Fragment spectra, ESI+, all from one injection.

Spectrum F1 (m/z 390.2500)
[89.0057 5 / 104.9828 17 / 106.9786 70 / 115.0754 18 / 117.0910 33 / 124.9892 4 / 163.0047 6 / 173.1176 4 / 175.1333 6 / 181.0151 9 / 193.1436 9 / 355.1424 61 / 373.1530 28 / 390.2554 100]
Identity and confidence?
Small ions: 173.1176 C9H17O3+, 117.0910 C6H13O2+, 115.0754 C6H11O2+. RT 379 s.

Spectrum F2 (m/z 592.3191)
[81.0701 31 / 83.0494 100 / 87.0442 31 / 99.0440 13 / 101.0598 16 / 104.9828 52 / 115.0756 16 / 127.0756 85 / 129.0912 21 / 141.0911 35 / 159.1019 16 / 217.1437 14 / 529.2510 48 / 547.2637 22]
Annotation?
Small ions: 159.1019 C8H15O3+, 141.0911 C8H13O2+, 129.0912 C7H13O2+, 127.0756 C7H11O2+, 115.0756 C6H11O2+, 101.0598 C5H9O2+, 99.0440 C5H7O2+, 87.0442 C4H7O2+, 83.0494 C5H7O+, 81.0701 C6H9+. RT 404 s.

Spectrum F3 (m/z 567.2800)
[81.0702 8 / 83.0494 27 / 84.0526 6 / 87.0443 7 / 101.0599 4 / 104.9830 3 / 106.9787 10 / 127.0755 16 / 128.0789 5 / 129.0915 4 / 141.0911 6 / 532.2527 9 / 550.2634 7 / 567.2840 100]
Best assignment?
Small ions: 141.0911 C8H13O2+, 129.0915 C7H13O2+, 127.0755 C7H11O2+, 101.0599 C5H9O2+, 87.0443 C4H7O2+, 83.0494 C5H7O+, 81.0702 C6H9+. RT 392 s.

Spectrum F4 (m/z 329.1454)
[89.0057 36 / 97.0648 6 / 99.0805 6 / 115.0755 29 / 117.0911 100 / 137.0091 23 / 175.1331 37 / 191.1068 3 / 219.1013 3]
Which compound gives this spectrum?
Small ions: 117.0911 C6H13O2+, 115.0755 C6H11O2+, 99.0805 C6H11O+, 97.0648 C6H9O+. Formula candidates: C13H29O5S2+ (89% of fragment height). RT 418 s.

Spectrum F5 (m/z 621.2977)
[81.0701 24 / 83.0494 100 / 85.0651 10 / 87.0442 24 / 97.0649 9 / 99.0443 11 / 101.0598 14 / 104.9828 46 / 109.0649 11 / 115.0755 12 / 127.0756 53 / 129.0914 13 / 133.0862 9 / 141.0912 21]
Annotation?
Small ions: 141.0912 C8H13O2+, 133.0862 C6H13O3+, 129.0914 C7H13O2+, 127.0756 C7H11O2+, 115.0755 C6H11O2+, 109.0649 C7H9O+, 101.0598 C5H9O2+, 99.0443 C5H7O2+, 97.0649 C6H9O+, 87.0442 C4H7O2+, 85.0651 C5H9O+, 83.0494 C5H7O+, 81.0701 C6H9+. Formula candidates: C26H53O12S2+ (97% of fragment height). RT 378 s.

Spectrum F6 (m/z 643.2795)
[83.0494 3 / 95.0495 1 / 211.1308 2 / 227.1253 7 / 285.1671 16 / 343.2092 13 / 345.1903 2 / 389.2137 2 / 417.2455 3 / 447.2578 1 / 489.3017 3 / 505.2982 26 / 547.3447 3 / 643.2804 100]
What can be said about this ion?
Small ions: 83.0494 C5H7O+. RT 390 s.

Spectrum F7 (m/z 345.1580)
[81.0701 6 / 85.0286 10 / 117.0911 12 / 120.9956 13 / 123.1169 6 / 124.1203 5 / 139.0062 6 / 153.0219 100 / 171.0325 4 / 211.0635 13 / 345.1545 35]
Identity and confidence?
Small ions: 123.1169 C9H15+, 117.0911 C6H13O2+, 85.0286 C4H5O2+, 81.0701 C6H9+. RT 307 s.

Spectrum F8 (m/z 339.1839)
[81.0701 28 <C6H9+> / 89.0598 57 <C4H9O2+> / 99.0804 25 <C6H11O+> / 113.0420 36 <C6H9S+> / 115.0755 29 <C6H11O2+> / 117.0911 62 <C6H13O2+> / 133.0860 50 <C6H13O3+> / 147.0475 100 <C6H11O2S+> / 205.0892 46 <C9H17O3S+> / 215.1069 22 / 261.1122 24 / 275.1283 22 / 321.1342 25 / 321.1726 31 <C15H29O5S+>]
Which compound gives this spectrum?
Ion formula probably C15H31O6S+. This ion alone may not settle the call. RT 313 s.

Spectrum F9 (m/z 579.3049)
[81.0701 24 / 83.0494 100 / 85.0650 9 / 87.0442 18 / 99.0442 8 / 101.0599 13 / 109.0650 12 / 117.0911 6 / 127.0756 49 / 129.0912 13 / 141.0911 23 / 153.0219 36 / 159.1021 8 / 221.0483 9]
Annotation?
Small ions: 159.1021 C8H15O3+, 141.0911 C8H13O2+, 129.0912 C7H13O2+, 127.0756 C7H11O2+, 117.0911 C6H13O2+, 109.0650 C7H9O+, 101.0599 C5H9O2+, 99.0442 C5H7O2+, 87.0442 C4H7O2+, 85.0650 C5H9O+, 83.0494 C5H7O+, 81.0701 C6H9+. Formula candidates: C24H51O13S+ (97% of fragment height). RT 389 s.

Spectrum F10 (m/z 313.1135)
[89.0057 7 <C3H5OS+> / 104.9829 100 / 115.0755 7 <C6H11O2+> / 117.0910 14 <C6H13O2+> / 119.0856 6 <C9H11+> / 175.0756 6 / 189.0912 7 / 207.1018 6 / 217.0864 7 / 235.0956 6 / 235.1330 6 / 237.0611 6 <C9H17O3S2+> / 295.1017 18 / 313.1118 11 <C12H25O5S2+ precursor>]
Annotation?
Ion formula probably C12H25O5S2+. This scan alone may not settle the call. RT 316 s.

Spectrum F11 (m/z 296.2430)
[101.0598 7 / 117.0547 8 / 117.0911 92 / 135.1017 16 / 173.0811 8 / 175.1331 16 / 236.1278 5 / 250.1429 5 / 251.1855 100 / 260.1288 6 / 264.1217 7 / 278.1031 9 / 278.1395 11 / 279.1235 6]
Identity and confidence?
Precursor loses C2H7N to 251.1855. Small ions: 135.1017 C6H15O3+. RT 268 s.

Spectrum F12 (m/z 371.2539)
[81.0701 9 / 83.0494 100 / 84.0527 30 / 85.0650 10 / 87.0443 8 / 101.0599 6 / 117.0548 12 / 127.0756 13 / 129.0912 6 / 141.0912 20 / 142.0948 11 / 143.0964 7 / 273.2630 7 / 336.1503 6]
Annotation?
Small ions: 141.0912 C8H13O2+, 129.0912 C7H13O2+, 127.0756 C7H11O2+, 117.0548 C5H9O3+, 101.0599 C5H9O2+, 87.0443 C4H7O2+, 85.0650 C5H9O+, 83.0494 C5H7O+, 81.0701 C6H9+. RT 278 s.

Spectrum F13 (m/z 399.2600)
[75.0444 100 <C3H7O2+> / 97.0649 33 <C6H9O+> / 113.0599 32 <C6H9O2+> / 115.0755 62 <C6H11O2+> / 117.0911 80 <C6H13O2+> / 129.0546 26 <C6H9O3+> / 131.0703 30 <C6H11O3+> / 133.0860 74 <C6H13O3+> / 149.0811 33 <C6H13O4+> / 229.1230 29 / 285.1124 24 / 363.1457 24 / 364.1446 41 / 382.1547 30]
Annotation?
C18H39O9+; most likely C18H38O9 as [M+H]+. No structure assigned. RT 268 s.

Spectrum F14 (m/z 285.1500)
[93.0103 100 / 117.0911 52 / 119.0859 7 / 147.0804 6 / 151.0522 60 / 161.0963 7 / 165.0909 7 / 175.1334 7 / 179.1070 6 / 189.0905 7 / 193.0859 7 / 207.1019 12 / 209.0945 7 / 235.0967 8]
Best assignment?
Precursor loses C6H6 to 207.1019. Small ions: 119.0859 C9H11+, 117.0911 C6H13O2+. RT 325 s.

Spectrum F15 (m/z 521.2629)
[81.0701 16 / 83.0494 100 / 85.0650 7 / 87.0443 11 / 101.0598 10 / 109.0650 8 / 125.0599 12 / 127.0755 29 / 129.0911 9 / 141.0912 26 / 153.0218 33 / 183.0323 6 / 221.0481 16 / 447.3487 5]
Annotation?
Small ions: 141.0912 C8H13O2+, 129.0911 C7H13O2+, 127.0755 C7H11O2+, 125.0599 C7H9O2+, 109.0650 C7H9O+, 101.0598 C5H9O2+, 87.0443 C4H7O2+, 85.0650 C5H9O+, 83.0494 C5H7O+, 81.0701 C6H9+. RT 345 s.

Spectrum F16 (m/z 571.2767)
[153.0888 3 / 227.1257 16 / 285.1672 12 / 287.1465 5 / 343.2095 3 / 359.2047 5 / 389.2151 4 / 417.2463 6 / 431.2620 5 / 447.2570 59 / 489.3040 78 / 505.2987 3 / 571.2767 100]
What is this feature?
Formula candidates: C23H50NaO10P2+ (100% of fragment height). If right, neutral C23H50O10P2, [M+Na]+. Assuming C23H50NaO10P2+: peaks explained: 359.2047 C16H32NaO7+, 287.1465 C12H24NaO6+, 285.1672 C13H26NaO5+, 227.1257 C10H20NaO4+. RT 295 s.

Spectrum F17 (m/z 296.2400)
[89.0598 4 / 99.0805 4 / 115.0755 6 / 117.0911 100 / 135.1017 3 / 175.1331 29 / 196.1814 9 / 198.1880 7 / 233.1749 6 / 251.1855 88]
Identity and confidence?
No annotation. RT 274 s.

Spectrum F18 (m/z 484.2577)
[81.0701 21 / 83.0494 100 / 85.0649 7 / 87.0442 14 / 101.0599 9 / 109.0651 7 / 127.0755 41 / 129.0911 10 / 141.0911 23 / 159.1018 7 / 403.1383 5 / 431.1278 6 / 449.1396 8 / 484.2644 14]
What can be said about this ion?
Small ions: 159.1018 C8H15O3+, 141.0911 C8H13O2+, 129.0911 C7H13O2+, 127.0755 C7H11O2+, 109.0651 C7H9O+, 101.0599 C5H9O2+, 87.0442 C4H7O2+, 85.0649 C5H9O+, 83.0494 C5H7O+, 81.0701 C6H9+. Formula candidates: C21H42NO9S+ (79% of fragment height). RT 257 s.

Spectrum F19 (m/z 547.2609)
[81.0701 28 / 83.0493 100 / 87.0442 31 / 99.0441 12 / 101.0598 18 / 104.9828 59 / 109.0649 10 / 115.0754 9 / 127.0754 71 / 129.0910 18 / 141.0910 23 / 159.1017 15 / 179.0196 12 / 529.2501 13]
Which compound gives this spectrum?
Precursor loses H2O to 529.2501. Formula candidates: C23H47O10S2+ (100% of fragment height). If right, neutral C23H46O10S2, [M+H]+. Assuming C23H47O10S2+: main product ions: 529.2501 C23H45O9S2+, 159.1017 C8H15O3+, 141.0910 C8H13O2+, 129.0910 C7H13O2+, 127.0754 C7H11O2+, 115.0754 C6H11O2+, 109.0649 C7H9O+, 101.0598 C5H9O2+, 99.0441 C5H7O2+, 87.0442 C4H7O2+, 83.0493 C5H7O+, 81.0701 C6H9+. RT 407 s.

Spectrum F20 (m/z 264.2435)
[100.0758 10 / 112.1122 100 <C7H14N+> / 221.2016 9 <C14H25N2+> / 264.2437 21 <C16H30N3+ precursor>]
Identity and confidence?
Ion formula probably C16H30N3+. RT 379 s.

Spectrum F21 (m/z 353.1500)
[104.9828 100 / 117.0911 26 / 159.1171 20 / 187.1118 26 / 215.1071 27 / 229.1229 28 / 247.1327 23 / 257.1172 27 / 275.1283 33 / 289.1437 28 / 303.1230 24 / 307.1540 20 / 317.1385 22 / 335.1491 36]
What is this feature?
Small ions: 159.1171 C12H15+, 117.0911 C6H13O2+. RT 372 s.

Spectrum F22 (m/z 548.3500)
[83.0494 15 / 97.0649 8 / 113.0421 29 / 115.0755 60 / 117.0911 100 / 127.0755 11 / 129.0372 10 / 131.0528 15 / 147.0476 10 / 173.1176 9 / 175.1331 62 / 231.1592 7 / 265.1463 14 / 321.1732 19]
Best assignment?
Small ions: 173.1176 C9H17O3+, 127.0755 C7H11O2+, 117.0911 C6H13O2+, 115.0755 C6H11O2+, 97.0649 C6H9O+, 83.0494 C5H7O+. RT 377 s.

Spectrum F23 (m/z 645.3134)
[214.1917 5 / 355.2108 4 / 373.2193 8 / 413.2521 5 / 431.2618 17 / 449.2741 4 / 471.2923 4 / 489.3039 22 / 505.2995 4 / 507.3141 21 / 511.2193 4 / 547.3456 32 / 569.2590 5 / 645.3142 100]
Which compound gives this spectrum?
Unknown. RT 319 s.

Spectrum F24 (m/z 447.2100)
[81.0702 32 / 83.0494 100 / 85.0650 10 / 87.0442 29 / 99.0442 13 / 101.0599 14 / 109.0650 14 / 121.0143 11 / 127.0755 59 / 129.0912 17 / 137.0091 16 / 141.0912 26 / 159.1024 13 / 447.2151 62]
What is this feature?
Small ions: 141.0912 C8H13O2+, 129.0912 C7H13O2+, 127.0755 C7H11O2+, 109.0650 C7H9O+, 101.0599 C5H9O2+, 99.0442 C5H7O2+, 87.0442 C4H7O2+, 85.0650 C5H9O+, 83.0494 C5H7O+, 81.0702 C6H9+. Formula candidates: C18H31N4O9+ (89% of fragment height). RT 393 s.

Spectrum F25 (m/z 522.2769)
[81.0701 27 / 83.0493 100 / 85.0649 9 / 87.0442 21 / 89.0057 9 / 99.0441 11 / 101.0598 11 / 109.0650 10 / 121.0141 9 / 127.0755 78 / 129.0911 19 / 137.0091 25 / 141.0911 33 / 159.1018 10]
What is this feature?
Small ions: 159.1018 C8H15O3+, 141.0911 C8H13O2+, 129.0911 C7H13O2+, 127.0755 C7H11O2+, 109.0650 C7H9O+, 101.0598 C5H9O2+, 99.0441 C5H7O2+, 87.0442 C4H7O2+, 85.0649 C5H9O+, 83.0493 C5H7O+, 81.0701 C6H9+. RT 429 s.

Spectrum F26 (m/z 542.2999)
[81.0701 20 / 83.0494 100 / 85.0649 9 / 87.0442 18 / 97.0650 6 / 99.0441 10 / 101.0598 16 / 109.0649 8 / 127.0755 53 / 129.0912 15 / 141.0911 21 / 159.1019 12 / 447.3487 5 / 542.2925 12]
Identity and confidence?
Formula candidates: C24H48NO10S+ (88% of fragment height). If right, neutral C24H44O10S, [M+NH4]+. Assuming C24H48NO10S+: fragment formulas: 159.1019 C8H15O3+, 141.0911 C8H13O2+, 129.0912 C7H13O2+, 127.0755 C7H11O2+, 109.0649 C7H9O+, 101.0598 C5H9O2+, 99.0441 C5H7O2+, 97.0650 C6H9O+, 87.0442 C4H7O2+, 85.0649 C5H9O+, 83.0494 C5H7O+, 81.0701 C6H9+. RT 297 s.

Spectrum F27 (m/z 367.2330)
[81.0702 16 <C6H9+> / 83.0494 100 <C5H7O+> / 87.0443 27 <C4H7O2+> / 99.0442 12 <C5H7O2+> / 101.0599 18 <C5H9O2+> / 127.0755 39 <C7H11O2+> / 129.0912 15 <C7H13O2+> / 141.0911 18 <C8H13O2+> / 159.1019 15 <C8H15O3+> / 303.1240 13 / 331.1187 10 / 335.1237 11 / 349.1295 16 / 367.2298 37 <C17H35O8+ precursor>]
What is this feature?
C17H35O8+; most likely C17H34O8 as [M+H]+. No structure assigned. RT 269 s.

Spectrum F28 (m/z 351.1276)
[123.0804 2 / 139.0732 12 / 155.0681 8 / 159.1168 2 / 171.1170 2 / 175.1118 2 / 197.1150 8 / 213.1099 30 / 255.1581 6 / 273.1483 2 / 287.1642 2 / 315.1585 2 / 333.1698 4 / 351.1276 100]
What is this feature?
Small ions: 171.1170 C13H15+, 159.1168 C12H15+, 123.0804 C8H11O+. RT 419 s.

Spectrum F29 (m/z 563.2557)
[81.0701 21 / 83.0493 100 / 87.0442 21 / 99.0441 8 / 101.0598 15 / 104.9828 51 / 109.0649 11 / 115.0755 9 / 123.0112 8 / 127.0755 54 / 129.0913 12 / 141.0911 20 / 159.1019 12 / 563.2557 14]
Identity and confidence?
Small ions: 159.1019 C8H15O3+, 141.0911 C8H13O2+, 129.0913 C7H13O2+, 127.0755 C7H11O2+, 115.0755 C6H11O2+, 109.0649 C7H9O+, 101.0598 C5H9O2+, 99.0441 C5H7O2+, 87.0442 C4H7O2+, 83.0493 C5H7O+, 81.0701 C6H9+. RT 339 s.

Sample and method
Source given for the study: environmental samples
MS platform: Q Exactive
Study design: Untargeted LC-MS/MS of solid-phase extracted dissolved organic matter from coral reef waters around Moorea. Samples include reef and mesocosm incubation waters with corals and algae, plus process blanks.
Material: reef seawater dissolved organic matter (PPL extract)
Setting: coral reef, Moorea
Extract: solid-phase extraction (PPL)
Dataset: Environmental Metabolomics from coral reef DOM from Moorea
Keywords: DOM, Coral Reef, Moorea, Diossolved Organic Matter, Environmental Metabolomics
